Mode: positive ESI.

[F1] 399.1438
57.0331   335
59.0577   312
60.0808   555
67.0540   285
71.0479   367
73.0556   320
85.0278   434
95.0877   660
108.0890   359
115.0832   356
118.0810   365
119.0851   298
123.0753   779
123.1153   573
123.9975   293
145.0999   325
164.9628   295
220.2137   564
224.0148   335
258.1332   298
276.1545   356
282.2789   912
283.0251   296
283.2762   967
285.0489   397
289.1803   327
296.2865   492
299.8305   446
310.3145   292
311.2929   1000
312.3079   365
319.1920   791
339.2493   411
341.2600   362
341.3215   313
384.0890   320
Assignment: Tentative composition C22H23O7+. This scan alone may not settle the call. Some main peaks are unassigned, so the spectrum may be mixed. Elutes at 13.3 min.

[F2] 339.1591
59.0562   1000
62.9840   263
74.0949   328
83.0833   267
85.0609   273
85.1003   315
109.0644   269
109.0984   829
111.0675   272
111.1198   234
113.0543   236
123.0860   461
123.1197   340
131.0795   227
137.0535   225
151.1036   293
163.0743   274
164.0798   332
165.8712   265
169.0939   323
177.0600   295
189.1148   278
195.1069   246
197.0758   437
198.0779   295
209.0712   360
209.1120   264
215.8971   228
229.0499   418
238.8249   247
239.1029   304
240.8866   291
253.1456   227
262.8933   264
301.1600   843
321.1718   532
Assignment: Tentative composition C21H23O4+. This scan alone may not settle the call. Some main peaks are unassigned, so the spectrum may be mixed. Elutes at 13.3 min.

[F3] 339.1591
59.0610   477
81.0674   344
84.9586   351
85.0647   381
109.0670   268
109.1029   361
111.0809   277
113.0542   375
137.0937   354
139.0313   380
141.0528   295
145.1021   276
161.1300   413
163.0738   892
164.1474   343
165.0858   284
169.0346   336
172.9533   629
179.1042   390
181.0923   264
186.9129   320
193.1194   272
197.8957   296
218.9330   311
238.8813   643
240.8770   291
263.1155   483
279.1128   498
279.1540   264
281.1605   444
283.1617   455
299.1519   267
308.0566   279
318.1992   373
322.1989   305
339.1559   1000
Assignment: Tentative composition C21H23O4+. This scan alone may not settle the call. Some main peaks are unassigned, so the spectrum may be mixed. Elutes at 13.4 min.

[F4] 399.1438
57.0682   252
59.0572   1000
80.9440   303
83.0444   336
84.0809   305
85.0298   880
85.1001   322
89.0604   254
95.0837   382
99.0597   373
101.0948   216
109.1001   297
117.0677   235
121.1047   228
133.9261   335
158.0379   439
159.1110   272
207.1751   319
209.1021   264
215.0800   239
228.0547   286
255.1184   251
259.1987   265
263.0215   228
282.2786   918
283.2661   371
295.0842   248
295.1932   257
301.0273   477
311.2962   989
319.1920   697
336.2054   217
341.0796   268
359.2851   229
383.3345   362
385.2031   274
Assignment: Small ions: 109.1001 C8H13+, 89.0604 C4H9O2+, 85.1001 C6H13+, 84.0809 C5H10N+. No formula scored well. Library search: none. Elutes at 13.5 min.

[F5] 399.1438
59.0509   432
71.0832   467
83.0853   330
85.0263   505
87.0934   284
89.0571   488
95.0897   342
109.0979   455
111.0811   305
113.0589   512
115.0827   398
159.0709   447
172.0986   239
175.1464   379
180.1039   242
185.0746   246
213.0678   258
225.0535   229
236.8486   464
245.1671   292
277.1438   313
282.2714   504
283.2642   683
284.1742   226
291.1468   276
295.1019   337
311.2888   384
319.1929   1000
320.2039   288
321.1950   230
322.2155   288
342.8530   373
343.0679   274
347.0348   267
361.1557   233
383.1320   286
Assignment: Tentative composition C22H23O7+. This scan alone may not settle the call. Some main peaks are unassigned, so the spectrum may be mixed. Elutes at 13.4 min.

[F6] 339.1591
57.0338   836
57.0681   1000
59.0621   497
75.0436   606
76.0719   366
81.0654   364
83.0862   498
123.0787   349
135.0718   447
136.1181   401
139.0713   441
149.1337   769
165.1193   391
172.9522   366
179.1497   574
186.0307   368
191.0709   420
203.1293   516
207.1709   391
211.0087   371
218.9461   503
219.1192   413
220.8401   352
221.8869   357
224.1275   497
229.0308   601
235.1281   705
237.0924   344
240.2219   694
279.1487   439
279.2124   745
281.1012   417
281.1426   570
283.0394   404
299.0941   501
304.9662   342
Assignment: Tentative composition C21H23O4+. Some main peaks are unassigned, so the spectrum may be mixed. Elutes at 13.6 min.

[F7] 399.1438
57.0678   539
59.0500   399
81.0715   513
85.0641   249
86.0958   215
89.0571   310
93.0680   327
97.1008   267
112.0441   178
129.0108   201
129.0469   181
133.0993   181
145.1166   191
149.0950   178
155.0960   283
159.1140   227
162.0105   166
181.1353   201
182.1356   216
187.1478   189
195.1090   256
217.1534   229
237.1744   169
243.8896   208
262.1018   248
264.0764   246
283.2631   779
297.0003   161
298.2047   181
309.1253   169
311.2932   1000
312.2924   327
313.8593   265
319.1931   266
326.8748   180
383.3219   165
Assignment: Small ions: 97.1008 C7H13+, 86.0958 C5H12N+, 59.0500 C3H7O+. No formula scored well. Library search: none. Elutes at 13.6 min.

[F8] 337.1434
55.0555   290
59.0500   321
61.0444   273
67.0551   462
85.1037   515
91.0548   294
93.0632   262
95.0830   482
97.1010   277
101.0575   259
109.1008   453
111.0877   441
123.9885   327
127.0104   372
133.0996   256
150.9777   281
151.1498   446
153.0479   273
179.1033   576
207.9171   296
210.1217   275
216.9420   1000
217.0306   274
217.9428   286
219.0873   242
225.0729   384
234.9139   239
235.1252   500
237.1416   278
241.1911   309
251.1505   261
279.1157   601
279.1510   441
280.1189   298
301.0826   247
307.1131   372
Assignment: Small ions: 109.1008 C8H13+, 97.1010 C7H13+, 91.0548 C7H7+. No formula scored well. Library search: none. Elutes at 13.4 min.

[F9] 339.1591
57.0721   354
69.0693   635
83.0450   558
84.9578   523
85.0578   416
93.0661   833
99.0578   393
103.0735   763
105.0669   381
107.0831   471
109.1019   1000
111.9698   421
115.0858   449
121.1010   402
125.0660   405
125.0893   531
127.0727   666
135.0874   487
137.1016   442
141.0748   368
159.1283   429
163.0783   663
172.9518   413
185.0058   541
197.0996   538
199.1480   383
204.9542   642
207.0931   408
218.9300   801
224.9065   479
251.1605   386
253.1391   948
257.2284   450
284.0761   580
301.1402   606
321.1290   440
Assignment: Tentative composition C21H23O4+. This scan alone may not settle the call. Some main peaks are unassigned, so the spectrum may be mixed. Elutes at 13.4 min.

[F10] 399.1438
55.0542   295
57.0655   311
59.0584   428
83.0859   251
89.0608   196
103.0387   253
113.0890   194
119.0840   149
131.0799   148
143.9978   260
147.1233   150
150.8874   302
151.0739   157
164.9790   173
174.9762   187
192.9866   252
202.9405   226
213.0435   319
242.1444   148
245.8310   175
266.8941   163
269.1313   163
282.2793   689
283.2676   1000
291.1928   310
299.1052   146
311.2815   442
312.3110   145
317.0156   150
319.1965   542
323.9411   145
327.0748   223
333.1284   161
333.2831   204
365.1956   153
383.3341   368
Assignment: Small ions: 147.1233 C5H15N4O+, 103.0387 C4H7O3+, 83.0859 C6H11+, 55.0542 C4H7+. No formula scored well. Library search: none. Elutes at 13.5 min.

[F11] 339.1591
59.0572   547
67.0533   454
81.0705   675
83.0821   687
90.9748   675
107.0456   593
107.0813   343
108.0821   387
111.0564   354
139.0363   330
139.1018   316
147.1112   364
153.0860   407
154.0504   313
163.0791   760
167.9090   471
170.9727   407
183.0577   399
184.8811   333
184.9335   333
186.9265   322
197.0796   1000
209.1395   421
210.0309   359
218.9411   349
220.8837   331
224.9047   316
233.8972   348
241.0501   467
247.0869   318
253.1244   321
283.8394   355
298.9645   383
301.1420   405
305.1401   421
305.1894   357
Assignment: Tentative composition C21H23O4+. Some main peaks are unassigned, so the spectrum may be mixed. Elutes at 13.5 min.

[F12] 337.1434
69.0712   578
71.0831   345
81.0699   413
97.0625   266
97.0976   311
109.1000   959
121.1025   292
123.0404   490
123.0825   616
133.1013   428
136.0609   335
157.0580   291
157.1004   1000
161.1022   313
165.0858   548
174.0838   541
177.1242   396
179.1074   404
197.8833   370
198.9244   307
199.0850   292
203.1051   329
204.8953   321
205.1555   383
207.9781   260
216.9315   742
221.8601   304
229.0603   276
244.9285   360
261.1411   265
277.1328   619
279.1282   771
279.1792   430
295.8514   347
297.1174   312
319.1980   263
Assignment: Small ions: 157.1004 C12H13+, 133.1013 C10H13+, 81.0699 C6H9+. No formula scored well. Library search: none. Elutes at 13.6 min.

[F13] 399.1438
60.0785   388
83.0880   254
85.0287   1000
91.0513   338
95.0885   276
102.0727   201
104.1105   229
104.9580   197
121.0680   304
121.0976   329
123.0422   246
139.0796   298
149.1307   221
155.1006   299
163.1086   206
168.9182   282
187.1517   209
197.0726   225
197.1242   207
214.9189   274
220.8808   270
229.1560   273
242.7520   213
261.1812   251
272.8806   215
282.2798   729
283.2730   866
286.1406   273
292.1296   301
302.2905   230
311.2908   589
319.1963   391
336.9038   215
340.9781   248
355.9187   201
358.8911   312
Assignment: Tentative composition C22H23O7+. This scan alone may not settle the call. Some main peaks are unassigned, so the spectrum may be mixed. Elutes at 13.3 min.

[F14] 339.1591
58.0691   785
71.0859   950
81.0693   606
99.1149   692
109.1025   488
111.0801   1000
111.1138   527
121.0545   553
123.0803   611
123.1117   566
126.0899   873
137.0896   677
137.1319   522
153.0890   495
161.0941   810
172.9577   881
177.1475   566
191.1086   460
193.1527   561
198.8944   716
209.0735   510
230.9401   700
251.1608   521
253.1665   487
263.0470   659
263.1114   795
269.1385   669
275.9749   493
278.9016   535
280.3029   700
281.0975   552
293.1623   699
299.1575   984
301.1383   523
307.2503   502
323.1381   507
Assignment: Tentative composition C21H23O4+. Some main peaks are unassigned, so the spectrum may be mixed. Elutes at 13.3 min.

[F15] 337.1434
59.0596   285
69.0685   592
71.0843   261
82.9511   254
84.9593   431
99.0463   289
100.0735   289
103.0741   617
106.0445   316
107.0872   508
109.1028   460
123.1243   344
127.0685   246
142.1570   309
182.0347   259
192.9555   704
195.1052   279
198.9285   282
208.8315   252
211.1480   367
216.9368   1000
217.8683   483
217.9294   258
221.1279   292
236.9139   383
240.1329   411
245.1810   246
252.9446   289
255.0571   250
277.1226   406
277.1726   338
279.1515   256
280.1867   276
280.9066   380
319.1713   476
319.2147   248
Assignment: Precursor loses C2H4O2 to 277.1226. Small ions: 59.0596 C2H7N2+. No formula scored well. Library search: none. Elutes at 13.6 min.

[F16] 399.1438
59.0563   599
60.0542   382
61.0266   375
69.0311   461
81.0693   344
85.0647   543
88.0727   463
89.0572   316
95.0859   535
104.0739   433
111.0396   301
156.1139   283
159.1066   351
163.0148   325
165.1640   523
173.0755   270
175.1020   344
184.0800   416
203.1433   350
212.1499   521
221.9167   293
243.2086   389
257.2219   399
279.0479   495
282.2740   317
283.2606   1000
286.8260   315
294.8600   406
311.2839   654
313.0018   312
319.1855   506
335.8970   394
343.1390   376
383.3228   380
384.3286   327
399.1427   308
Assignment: Precursor loses SO3 to 319.1855. Small ions: 165.1640 C12H21+, 95.0859 C7H11+, 81.0693 C6H9+. No formula scored well. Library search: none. Elutes at 13.6 min.

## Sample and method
Sample origin: Homo sapiens
Instrument: 6520 Quadrupole Time-of-Flight LC/MS
Preparation in this study: Curcumin incubated with human liver microsomes in vitro; analysed by LC-QTOF MS on an Agilent 6520.
Study design: In vitro metabolism of curcumin by human liver microsomes, analysed by LC-MS to detect curcumin metabolites.
Material: human liver microsomes
Setting: in vitro incubation
Treatment: curcumin
Study: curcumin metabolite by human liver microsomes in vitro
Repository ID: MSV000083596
